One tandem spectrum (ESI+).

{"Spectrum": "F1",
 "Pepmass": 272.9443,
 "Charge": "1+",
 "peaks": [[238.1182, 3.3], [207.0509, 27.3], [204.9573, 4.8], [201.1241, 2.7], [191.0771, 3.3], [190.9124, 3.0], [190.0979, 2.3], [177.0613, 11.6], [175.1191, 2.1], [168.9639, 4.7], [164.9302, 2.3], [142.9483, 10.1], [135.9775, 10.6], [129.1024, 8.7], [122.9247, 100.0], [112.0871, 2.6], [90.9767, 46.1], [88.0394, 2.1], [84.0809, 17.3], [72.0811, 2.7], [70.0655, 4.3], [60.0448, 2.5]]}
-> Likely inorganic or metal-containing ion. This scan alone may not settle the call. Retention time: 0.2 min.

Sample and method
Source: Enterococcus faecalis
Mass spectrometer: Q Exactive
Preparation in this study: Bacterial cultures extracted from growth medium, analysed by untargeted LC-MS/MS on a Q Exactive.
Material: bacterial culture
Treatment: bile acids added
Strain: G000007785 | Enterococcus faecalis TX0104
Time: 72 h
Data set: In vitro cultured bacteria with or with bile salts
Keywords: Bile acids, Mono-culture
Accession: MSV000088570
